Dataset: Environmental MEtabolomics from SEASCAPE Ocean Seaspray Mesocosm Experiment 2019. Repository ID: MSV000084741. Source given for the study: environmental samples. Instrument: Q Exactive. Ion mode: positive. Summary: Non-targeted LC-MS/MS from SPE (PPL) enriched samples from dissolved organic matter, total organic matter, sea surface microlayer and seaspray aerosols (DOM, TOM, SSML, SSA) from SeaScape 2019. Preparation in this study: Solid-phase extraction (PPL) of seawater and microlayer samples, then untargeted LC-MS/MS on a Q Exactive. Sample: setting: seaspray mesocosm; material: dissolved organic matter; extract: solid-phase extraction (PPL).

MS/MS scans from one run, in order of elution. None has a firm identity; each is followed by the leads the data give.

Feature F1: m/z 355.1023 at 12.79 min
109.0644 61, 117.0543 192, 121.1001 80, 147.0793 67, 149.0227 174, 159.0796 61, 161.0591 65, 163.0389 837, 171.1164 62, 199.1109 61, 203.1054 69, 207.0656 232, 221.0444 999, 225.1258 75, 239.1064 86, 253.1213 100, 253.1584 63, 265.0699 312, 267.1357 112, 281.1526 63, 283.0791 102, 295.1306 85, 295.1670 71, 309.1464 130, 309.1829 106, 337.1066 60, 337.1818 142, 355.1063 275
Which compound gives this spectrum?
Ion C16H19O9+, likely [M+H]+ of C16H18O9; structure open.
Annotated peaks: 109.0644: C7H9O+; 117.0543: C5H9O3+; 121.1001: C9H13+; 147.0793: C10H11O+; 149.0227: C8H5O3+; 159.0796: C11H11O+; 161.0591: C10H9O2+; 163.0389: C9H7O3+; 171.1164: C13H15+; 199.1109: C14H15O+; 203.1054: C13H15O2+; 207.0656: C11H11O4+; 221.0444: C11H9O5+; 265.0699: C13H13O6+ (loss of C3H6O3)

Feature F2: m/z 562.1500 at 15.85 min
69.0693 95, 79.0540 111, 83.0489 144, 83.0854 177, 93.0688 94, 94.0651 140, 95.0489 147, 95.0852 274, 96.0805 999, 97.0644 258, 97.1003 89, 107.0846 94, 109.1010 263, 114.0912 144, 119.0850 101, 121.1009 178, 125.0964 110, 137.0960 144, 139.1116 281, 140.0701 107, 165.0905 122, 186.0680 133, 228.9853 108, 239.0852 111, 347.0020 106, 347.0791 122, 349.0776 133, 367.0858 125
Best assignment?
Low-mass fragments fit 140.0701 C7H10NO2+, 139.1116 C9H15O+, 137.0960 C9H13O+, 125.0964 C8H13O+, 121.1009 C9H13+, 119.0850 C9H11+, 114.0912 C6H12NO+, 109.1010 C8H13+, 97.0644 C6H9O+, 96.0805 C6H10N+, 95.0852 C7H11+, 95.0489 C6H7O+, 94.0651 C6H8N+, 83.0854 C6H11+, 83.0489 C5H7O+, 79.0540 C6H7+, 69.0693 C5H9+.

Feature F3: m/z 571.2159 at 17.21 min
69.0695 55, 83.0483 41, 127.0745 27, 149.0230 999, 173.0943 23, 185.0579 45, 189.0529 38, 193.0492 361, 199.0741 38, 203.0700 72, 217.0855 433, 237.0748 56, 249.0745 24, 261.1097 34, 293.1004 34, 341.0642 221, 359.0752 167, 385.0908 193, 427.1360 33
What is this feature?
Best ion formula, uncertain: C30H35O11+. Another ion of the same compound would help confirm this.
Annotated peaks: 69.0695: C5H9+; 83.0483: C5H7O+; 149.0230: C8H5O3+; 193.0492: C10H9O4+; 203.0700: C12H11O3+; 217.0855: C13H13O3+; 237.0748: C12H13O5+; 341.0642: C18H13O7+; 359.0752: C18H15O8+; 385.0908: C20H17O8+
